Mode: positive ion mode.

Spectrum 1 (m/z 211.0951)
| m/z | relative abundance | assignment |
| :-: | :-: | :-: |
| 86.0965 | 8 |  |
| 87.0441 | 18 | C4H7O2+ |
| 95.0492 | 9 | C6H7O+ |
| 99.0440 | 6 | C5H7O2+ |
| 105.0336 | 59 | C7H5O+ |
| 106.0369 | 6 |  |
| 149.0598 | 100 | C9H9O2+ (loss of C2H6O2) |
| 150.0634 | 13 |  |
| 166.0862 | 6 |  |
| 211.0940 | 35 |  |
Call: Tentative composition C11H15O4+. This spectrum alone may not be enough to confirm it. Observed at 1.3 min.
Candidates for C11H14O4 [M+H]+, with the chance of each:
  2-(2-Hydroxyethoxy)ethyl benzoate, O=C(OCCOCCO)c1ccccc1 47%
  something else 53%

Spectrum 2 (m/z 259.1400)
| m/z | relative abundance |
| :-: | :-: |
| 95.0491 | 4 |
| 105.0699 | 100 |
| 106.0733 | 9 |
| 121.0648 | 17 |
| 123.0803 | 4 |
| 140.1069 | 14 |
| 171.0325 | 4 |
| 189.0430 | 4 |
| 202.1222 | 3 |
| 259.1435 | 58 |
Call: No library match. Candidate ion formulas, none certain: C10H19N4O4+, score 0.23. Fragments with one fitting formula: 105.0699 C8H9+. Observed at 1.3 min.

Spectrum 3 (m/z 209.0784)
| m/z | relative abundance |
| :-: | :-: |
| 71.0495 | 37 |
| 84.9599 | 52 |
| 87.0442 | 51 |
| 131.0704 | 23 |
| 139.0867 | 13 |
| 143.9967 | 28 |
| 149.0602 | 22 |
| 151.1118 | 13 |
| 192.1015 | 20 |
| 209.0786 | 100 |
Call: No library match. No confident formula. Fragments with one fitting formula: 87.0442 C4H7O2+, 71.0495 C4H7O+. Observed at 1.3 min.

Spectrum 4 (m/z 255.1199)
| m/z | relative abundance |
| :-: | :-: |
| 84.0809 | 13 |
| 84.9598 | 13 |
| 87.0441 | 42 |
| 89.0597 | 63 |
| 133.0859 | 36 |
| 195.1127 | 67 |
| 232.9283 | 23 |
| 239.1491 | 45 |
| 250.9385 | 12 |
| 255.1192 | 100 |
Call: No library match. No confident formula. Fragments with one fitting formula: 89.0597 C4H9O2+, 87.0441 C4H7O2+, 84.0809 C5H10N+. Possible markers: 89.0597 (polyethylene glycol unit), 84.0809 (lysine or pipecolate immonium). Observed at 1.3 min.

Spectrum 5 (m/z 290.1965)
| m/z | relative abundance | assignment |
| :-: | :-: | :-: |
| 86.0965 | 66 | C5H12N+ |
| 90.9769 | 16 |  |
| 102.0551 | 16 | C4H8NO2+ |
| 116.0711 | 9 | C5H10NO2+ |
| 121.0650 | 23 | C8H9O+ |
| 126.0553 | 18 | C6H8NO2+ |
| 144.0657 | 100 | C6H10NO3+ |
| 151.0759 | 22 | C9H11O2+ |
| 248.9006 | 9 |  |
| 255.1233 | 8 |  |
Call: Tentative composition C14H28NO5+. Observed at 1.3 min.

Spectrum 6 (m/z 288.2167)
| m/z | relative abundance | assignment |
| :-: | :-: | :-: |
| 86.0966 | 23 | C5H12N+ |
| 90.9767 | 35 |  |
| 98.0601 | 18 | C5H8NO+ |
| 116.0703 | 32 | C5H10NO2+ |
| 121.0646 | 19 | C8H9O+ |
| 130.0862 | 27 | C6H12NO2+ |
| 144.0657 | 100 | C6H10NO3+ |
| 144.1020 | 69 | C7H14NO2+ |
| 189.1271 | 67 | C13H17O+ (loss of C2H13NO3) |
| 195.1124 | 24 |  |
Call: Tentative composition C15H30NO4+. Observed at 1.3 min.

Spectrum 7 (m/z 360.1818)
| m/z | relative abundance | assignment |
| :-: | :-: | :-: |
| 70.0655 | 39 | C4H8N+ |
| 86.0966 | 24 | C5H12N+ |
| 105.0335 | 26 | C7H5O+ |
| 114.0915 | 61 | C6H12NO+ |
| 116.0708 | 30 | C5H10NO2+ |
| 121.0651 | 10 | C8H9O+ |
| 156.1021 | 56 | C8H14NO2+ |
| 163.0755 | 100 | C10H11O2+ |
| 164.0789 | 10 |  |
| 184.0973 | 50 | C9H14NO3+ |
Call: Tentative composition C20H26NO5+. Observed at 1.3 min.

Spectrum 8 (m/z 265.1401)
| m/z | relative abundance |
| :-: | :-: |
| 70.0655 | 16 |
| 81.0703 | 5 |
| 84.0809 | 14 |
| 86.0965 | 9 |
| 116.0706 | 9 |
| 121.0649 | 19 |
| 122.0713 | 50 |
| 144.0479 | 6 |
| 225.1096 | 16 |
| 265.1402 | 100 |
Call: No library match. No confident formula. Fragments with one fitting formula: 116.0706 C5H10NO2+, 86.0965 C5H12N+, 84.0809 C5H10N+, 81.0703 C6H9+, 70.0655 C4H8N+. Possible markers: 86.0965 (leucine or isoleucine immonium), 84.0809 (lysine or pipecolate immonium), 70.0655 (proline immonium). Observed at 1.3 min.

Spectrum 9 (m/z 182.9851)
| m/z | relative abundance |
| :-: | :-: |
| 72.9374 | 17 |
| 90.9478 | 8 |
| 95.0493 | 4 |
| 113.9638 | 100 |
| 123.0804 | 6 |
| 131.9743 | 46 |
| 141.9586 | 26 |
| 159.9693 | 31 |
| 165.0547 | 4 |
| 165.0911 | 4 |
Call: Probably not a sample metabolite as such: iron adduct ion, FeC5H7N2O2+. Observed at 1.3 min.

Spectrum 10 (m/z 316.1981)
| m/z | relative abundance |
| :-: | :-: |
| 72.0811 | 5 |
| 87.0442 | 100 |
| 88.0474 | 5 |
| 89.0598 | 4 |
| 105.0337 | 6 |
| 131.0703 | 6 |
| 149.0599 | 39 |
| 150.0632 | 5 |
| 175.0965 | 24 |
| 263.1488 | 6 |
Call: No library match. No confident formula. Fragments with one fitting formula: 87.0442 C4H7O2+. Observed at 1.3 min.

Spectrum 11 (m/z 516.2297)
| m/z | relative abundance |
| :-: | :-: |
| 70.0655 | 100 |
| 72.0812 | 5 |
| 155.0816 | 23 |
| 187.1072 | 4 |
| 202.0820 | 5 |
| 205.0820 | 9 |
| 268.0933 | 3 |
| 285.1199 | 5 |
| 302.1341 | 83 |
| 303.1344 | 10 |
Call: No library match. No confident formula. Fragments with one fitting formula: 72.0812 C4H10N+, 70.0655 C4H8N+. Possible markers: 70.0655 (proline immonium). Observed at 1.4 min.

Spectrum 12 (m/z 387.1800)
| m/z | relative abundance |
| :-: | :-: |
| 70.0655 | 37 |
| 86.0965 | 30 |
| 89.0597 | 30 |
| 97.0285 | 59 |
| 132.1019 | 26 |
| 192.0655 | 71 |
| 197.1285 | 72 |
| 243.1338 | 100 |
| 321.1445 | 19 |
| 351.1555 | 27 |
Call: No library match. No confident formula. Fragments with one fitting formula: 89.0597 C4H9O2+, 86.0965 C5H12N+, 70.0655 C4H8N+. Possible markers: 89.0597 (polyethylene glycol unit), 86.0965 (leucine or isoleucine immonium), 70.0655 (proline immonium). Observed at 1.4 min.

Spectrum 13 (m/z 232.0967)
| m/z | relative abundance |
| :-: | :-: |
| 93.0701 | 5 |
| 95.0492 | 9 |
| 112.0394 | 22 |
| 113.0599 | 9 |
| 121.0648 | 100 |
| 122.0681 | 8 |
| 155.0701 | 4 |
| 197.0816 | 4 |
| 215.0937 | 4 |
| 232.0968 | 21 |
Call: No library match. Candidate ion formulas, none certain: C13H14NO3+, score 0.73. Top candidate: [M+H]+ of C13H13NO3. Assuming C13H14NO3+: main product ions: 155.0701 C8H11O3+, 121.0648 C8H9O+, 113.0599 C6H9O2+, 112.0394 C5H6NO2+, 95.0492 C6H7O+, 93.0701 C7H9+. Observed at 1.4 min.

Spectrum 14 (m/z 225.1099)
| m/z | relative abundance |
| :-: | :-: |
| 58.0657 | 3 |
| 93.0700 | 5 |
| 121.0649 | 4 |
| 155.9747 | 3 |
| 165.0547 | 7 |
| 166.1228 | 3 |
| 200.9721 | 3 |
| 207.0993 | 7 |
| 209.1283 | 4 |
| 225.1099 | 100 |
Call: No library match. No confident formula. Mass differences fit H2O to 207.0993. Fragments with one fitting formula: 58.0657 C3H8N+. Observed at 1.4 min.

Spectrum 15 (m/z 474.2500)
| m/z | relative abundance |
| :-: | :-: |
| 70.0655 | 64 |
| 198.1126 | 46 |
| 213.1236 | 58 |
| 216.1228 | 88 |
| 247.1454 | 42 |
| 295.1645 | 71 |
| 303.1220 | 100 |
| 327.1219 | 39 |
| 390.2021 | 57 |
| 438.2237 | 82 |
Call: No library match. No confident formula. Fragments with one fitting formula: 70.0655 C4H8N+. Possible markers: 70.0655 (proline immonium). Observed at 1.4 min.

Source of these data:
Species: Homo sapiens
Instrument: Q Exactive
Study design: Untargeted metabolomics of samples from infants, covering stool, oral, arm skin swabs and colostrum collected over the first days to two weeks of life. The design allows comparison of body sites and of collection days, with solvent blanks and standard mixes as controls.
Extract: ethanol-water (9:1)
Method: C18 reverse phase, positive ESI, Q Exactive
Material: feces
Time: day 14
Keywords: SEED, untargeted metabolomics, fecal
Repository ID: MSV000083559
